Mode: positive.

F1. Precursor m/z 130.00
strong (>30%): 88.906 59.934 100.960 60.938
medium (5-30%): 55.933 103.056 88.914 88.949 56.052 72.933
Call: Likely inorganic or metal-containing ion. (p = 0.80). It comes off at 313 s.

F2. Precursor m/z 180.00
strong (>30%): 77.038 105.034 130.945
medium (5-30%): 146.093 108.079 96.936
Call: Likely inorganic or metal-containing ion. A better scan would help confirm this. (p = 0.78). It comes off at 313 s.

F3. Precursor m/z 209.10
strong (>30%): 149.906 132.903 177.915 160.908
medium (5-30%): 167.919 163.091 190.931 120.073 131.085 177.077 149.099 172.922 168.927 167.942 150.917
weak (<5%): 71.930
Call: Likely inorganic or metal-containing ion. (p = 0.80). It comes off at 313 s.

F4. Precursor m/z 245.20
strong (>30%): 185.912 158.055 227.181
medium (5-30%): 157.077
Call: Likely inorganic or metal-containing ion. A better scan would help confirm this. (p = 0.78). It comes off at 313 s.

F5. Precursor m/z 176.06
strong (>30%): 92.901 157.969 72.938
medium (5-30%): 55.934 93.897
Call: Likely inorganic or metal-containing ion. A better scan would help confirm this. (p = 0.78). It comes off at 314 s.

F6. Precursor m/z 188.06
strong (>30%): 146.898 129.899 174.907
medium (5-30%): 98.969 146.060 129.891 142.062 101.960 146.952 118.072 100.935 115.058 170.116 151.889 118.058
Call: Likely inorganic or metal-containing ion. A better scan would help confirm this. (p = 0.78). It comes off at 314 s.

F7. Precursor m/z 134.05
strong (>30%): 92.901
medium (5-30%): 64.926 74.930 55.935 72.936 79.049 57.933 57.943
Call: Likely inorganic or metal-containing ion. (p = 0.80). It comes off at 314 s.

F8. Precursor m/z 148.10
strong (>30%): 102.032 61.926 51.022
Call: Likely inorganic or metal-containing ion. A better scan would help confirm this. (p = 0.78) The spectrum may be mixed. It comes off at 314 s.

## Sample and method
Sample origin: Mus musculus
Acquired on: ABI Sciex 5600 TripleTOF
Material: serum
Treatment: PCB126
Genotype: wild type
Sample: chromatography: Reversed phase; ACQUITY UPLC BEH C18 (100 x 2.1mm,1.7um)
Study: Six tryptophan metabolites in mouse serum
